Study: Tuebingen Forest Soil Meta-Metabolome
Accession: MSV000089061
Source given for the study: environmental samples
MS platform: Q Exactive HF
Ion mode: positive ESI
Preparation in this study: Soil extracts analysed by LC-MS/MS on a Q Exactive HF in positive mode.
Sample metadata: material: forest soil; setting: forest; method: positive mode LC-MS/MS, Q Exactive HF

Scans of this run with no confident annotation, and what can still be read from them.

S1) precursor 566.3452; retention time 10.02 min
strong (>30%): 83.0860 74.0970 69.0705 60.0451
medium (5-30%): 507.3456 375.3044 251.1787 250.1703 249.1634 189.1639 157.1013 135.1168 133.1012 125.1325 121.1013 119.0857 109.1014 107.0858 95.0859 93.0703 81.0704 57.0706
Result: Small ions: 157.1013 C12H13+, 125.1325 C9H17+, 119.0857 C9H11+, 109.1014 C8H13+, 107.0858 C8H11+, 95.0859 C7H11+, 93.0703 C7H9+, 83.0860 C6H11+. No formula scored well. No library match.

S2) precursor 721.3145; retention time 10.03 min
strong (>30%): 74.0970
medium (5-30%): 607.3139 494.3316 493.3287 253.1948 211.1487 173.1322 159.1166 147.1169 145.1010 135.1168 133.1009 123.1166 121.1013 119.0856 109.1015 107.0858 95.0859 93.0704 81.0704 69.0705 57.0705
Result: Small ions: 119.0856 C9H11+, 109.1015 C8H13+, 107.0858 C8H11+, 95.0859 C7H11+. No formula scored well. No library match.

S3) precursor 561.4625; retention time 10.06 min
strong (>30%): 74.0970 [C4H12N+]
medium (5-30%): 429.3358 [C28H45O3+] 173.1326 135.1167 133.1010 121.1013 109.1014 [C8H13+] 107.0858 [C8H11+] 95.0859 [C7H11+] 83.0860 [C6H11+] 81.0704 [C6H9+] 69.0705 [C5H9+] 60.0451 [C2H6NO+] 57.0705 [C4H9+]
weak (<5%): 191.1793 159.1166 147.1168 123.1172 119.0858 105.0701 [C8H9+] 93.0703 [C7H9+] 75.1003
Result: Ion formula probably C34H61N2O4+.

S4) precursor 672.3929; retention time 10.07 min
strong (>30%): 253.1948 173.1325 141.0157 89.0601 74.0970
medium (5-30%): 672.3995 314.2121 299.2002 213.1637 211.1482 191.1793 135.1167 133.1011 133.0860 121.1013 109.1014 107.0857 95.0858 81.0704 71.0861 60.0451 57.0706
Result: Small ions: 109.1014 C8H13+, 107.0857 C8H11+, 95.0858 C7H11+, 89.0601 C4H9O2+, 81.0704 C6H9+. No formula scored well. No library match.

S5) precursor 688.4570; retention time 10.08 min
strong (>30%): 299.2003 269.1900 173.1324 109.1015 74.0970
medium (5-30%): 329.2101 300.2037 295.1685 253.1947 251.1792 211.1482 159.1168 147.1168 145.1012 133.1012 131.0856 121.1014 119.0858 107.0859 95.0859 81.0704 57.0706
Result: Small ions: 119.0858 C9H11+, 109.1015 C8H13+, 107.0859 C8H11+, 95.0859 C7H11+. No formula scored well. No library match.

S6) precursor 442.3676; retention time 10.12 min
strong (>30%): 60.0450 [C2H6NO+]
medium (5-30%): 383.3305 [C27H43O+] 109.1013 [C8H13+] 109.0650 [C7H9O+] 97.0651 [C6H9O+] 95.0859 [C7H11+] 81.0704 [C6H9+] 69.0704 [C5H9+]
weak (<5%): 384.3331 133.1011 121.1012 107.0858 83.0860 74.0970 [C4H12N+] 57.0705 [C4H9+]
Result: Ion C29H48NO2+, likely [M+H]+ of C29H47NO2; structure open. Class: Steroids and steroid derivatives.

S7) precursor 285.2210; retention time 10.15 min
strong (>30%): 285.2209 [precursor] 123.1170
medium (5-30%): 243.1742 [C17H23O+] 225.1637 [C17H21+] 211.1480 [C16H19+] 197.1324 [C15H17+] 189.1273 [C13H17O+] 183.1168 [C14H15+] 169.1011 [C13H13+] 155.0855 [C12H11+] 147.0804 [C10H11O+] 83.0861 [C6H11+] 69.0705 [C5H9+] 55.0549 [C4H7+]
weak (<5%): 267.2104 [C20H27+] 201.1273 [C14H17O+] 198.1358 148.0837 131.0857 124.1203 95.0860 [C7H11+] 81.0704 [C6H9+]
Result: Ion C20H29O+, likely [M+H]+ of C20H28O; structure open. Class: Prenol lipids.
Possible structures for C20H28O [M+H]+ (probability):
- 7-Dehydroabietanone, CC(C)c1ccc2c(c1)C(=O)CC1C(C)(C)CCCC21C, p=0.49
- other, p=0.51

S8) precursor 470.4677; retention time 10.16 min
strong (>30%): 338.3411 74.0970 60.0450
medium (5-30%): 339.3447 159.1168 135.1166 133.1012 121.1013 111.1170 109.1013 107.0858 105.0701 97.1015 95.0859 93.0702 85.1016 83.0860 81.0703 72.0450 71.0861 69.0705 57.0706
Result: Small ions: 111.1170 C8H15+, 109.1013 C8H13+, 107.0858 C8H11+, 105.0701 C8H9+, 97.1015 C7H13+, 95.0859 C7H11+, 93.0702 C7H9+, 85.1016 C6H13+, 83.0860 C6H11+, 81.0703 C6H9+. No formula scored well. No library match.

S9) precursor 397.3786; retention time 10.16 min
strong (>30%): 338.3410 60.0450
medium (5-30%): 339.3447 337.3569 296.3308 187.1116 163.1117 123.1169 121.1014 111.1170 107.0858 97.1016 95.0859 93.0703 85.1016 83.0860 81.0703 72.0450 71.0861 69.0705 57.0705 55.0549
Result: Small ions: 163.1117 C11H15O+, 111.1170 C8H15+, 107.0858 C8H11+, 97.1016 C7H13+, 95.0859 C7H11+, 93.0703 C7H9+, 85.1016 C6H13+, 83.0860 C6H11+, 81.0703 C6H9+. No formula scored well. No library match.

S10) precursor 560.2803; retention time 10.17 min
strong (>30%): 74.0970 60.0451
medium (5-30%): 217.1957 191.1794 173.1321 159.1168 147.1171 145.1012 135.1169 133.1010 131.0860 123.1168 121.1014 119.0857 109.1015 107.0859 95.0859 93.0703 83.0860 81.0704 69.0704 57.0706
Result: Small ions: 119.0857 C9H11+, 109.1015 C8H13+, 107.0859 C8H11+, 95.0859 C7H11+, 93.0703 C7H9+, 83.0860 C6H11+, 81.0704 C6H9+. No formula scored well. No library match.

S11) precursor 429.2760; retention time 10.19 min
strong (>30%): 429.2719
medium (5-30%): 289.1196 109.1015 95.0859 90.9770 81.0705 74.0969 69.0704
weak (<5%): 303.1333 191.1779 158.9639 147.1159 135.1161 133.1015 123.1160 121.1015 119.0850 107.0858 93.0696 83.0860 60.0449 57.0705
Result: Small ions: 109.1015 C8H13+, 107.0858 C8H11+, 95.0859 C7H11+, 93.0696 C7H9+, 83.0860 C6H11+, 74.0969 C4H12N+. No formula scored well. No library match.

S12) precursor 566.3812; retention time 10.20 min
strong (>30%): 566.3813 [precursor] 95.0859 [C7H11+] 83.0860 [C6H11+] 81.0703 [C6H9+] 74.0970 [C4H12N+] 69.0704 [C5H9+] 60.0450 [C2H6NO+]
medium (5-30%): 524.3692 410.3775 [C29H48N+] 159.1168 157.1013 [C12H13+] 147.1168 135.1168 133.1011 121.1012 119.0856 [C9H11+] 109.1014 [C8H13+] 107.0858 [C8H11+] 97.1015 [C7H13+] 93.0702 [C7H9+] 57.0705 [C4H9+] 55.0549 [C4H7+]
Result: Ion formula probably C33H53NNaO5+. Another ion of the same compound would help confirm this.

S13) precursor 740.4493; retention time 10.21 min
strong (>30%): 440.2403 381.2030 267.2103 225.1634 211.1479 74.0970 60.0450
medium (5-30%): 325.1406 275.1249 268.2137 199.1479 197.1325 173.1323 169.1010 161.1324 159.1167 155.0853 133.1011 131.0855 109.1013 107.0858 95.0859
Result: Small ions: 169.1010 C13H13+, 161.1324 C12H17+, 155.0853 C12H11+, 109.1013 C8H13+, 107.0858 C8H11+, 95.0859 C7H11+. No formula scored well. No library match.

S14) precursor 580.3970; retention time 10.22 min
strong (>30%): 109.1014 [C8H13+] 84.0813 [C5H10N+] 74.0970 [C4H12N+] 69.0705 [C5H9+]
medium (5-30%): 580.3987 [precursor] 161.1324 [C12H17+] 149.1325 [C11H17+] 147.1168 138.1276 [C9H16N+] 135.1169 133.1012 126.0915 [C7H12NO+] 123.1170 121.1014 107.0858 [C8H11+] 95.0859 [C7H11+] 93.0703 [C7H9+] 83.0860 [C6H11+] 81.0704 [C6H9+] 67.0549 [C5H7+] 60.0451 [C2H6NO+] 57.0706 [C4H9+]
Result: Ion formula probably C34H55NNaO5+. Another ion of the same compound would help confirm this.

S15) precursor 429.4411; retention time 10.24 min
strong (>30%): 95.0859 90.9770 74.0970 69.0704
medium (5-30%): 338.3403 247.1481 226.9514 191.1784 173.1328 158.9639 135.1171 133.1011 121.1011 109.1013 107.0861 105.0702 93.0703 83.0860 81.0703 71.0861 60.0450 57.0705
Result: Small ions: 109.1013 C8H13+, 105.0702 C8H9+, 95.0859 C7H11+, 93.0703 C7H9+, 83.0860 C6H11+, 81.0703 C6H9+. No formula scored well. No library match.

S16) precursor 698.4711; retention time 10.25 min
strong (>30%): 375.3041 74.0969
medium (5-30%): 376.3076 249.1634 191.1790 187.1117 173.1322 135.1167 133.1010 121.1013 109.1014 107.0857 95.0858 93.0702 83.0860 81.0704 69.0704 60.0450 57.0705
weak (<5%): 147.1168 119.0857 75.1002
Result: Small ions: 109.1014 C8H13+, 107.0857 C8H11+, 95.0858 C7H11+, 93.0702 C7H9+, 83.0860 C6H11+, 81.0704 C6H9+, 74.0969 C4H12N+. No formula scored well. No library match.

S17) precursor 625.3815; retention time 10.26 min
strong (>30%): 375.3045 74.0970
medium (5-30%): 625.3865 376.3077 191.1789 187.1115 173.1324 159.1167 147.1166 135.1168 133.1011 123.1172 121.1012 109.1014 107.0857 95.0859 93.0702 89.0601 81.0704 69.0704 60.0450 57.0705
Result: Small ions: 109.1014 C8H13+, 107.0857 C8H11+, 95.0859 C7H11+, 93.0702 C7H9+, 89.0601 C4H9O2+, 81.0704 C6H9+. No formula scored well. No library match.

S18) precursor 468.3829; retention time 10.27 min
strong (>30%): 109.1014 [C8H13+] 95.0859 [C7H11+] 81.0703 [C6H9+] 74.0969 [C4H12N+] 69.0704 [C5H9+] 60.0450 [C2H6NO+]
medium (5-30%): 468.3847 [precursor] 409.3471 [C29H45O+] 159.1166 157.1010 [C12H13+] 135.1168 133.1011 123.1168 121.1012 107.0857 [C8H11+] 97.1014 [C7H13+] 97.0651 [C6H9O+] 93.0703 [C7H9+] 89.0601 83.0860 [C6H11+] 71.0860 [C5H11+] 57.0705 [C4H9+]
Result: Ion formula probably C31H50NO2+. Another ion of the same compound would help confirm this.

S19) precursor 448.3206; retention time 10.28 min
strong (>30%): 406.3100 [C28H40NO+] 389.2827 232.2057 [C16H26N+] 187.1119 [C13H15O+] 150.0912 [C9H12NO+] 108.0810 [C7H10N+] 83.0861 [C6H11+] 74.0970 [C4H12N+] 69.0705 [C5H9+] 57.0705 [C4H9+]
medium (5-30%): 319.2047 274.2162 [C18H28NO+] 263.1427 [C19H19O+] 237.1277 [C17H17O+] 145.1011 133.1014 109.1013 [C8H13+] 107.0858 [C8H11+] 95.0858 [C7H11+] 93.0703 [C7H9+] 81.0704 [C6H9+] 60.0450 [C2H6NO+]
Result: Ion formula probably C30H42NO2+. Another ion of the same compound would help confirm this.

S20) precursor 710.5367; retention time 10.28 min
strong (>30%): 74.0970
medium (5-30%): 287.2365 [C20H31O+] 269.2254 253.1945 [C19H25+] 191.1791 [C14H23+] 173.1325 145.1011 133.1012 121.1012 119.0856 [C9H11+] 109.1013 [C8H13+] 107.0858 [C8H11+] 95.0858 [C7H11+] 81.0704 [C6H9+] 57.0705 [C4H9+]
weak (<5%): 187.1118 [C13H15O+] 163.1117 159.1168 135.1169 93.0702 75.1003 69.0704
Result: Ion formula probably C44H72NO6+.

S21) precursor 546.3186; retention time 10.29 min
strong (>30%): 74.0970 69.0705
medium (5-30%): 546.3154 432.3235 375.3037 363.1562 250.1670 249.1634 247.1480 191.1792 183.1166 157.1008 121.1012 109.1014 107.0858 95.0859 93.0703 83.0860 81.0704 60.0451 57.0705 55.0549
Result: Small ions: 157.1008 C12H13+, 109.1014 C8H13+, 107.0858 C8H11+, 95.0859 C7H11+, 93.0703 C7H9+, 83.0860 C6H11+, 81.0704 C6H9+. No formula scored well. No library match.

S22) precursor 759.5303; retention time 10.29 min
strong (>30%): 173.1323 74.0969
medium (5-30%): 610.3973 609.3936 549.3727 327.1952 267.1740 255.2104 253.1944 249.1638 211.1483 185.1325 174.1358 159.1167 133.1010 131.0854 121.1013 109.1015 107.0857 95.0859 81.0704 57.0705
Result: Small ions: 109.1015 C8H13+, 107.0857 C8H11+, 95.0859 C7H11+. No formula scored well. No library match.
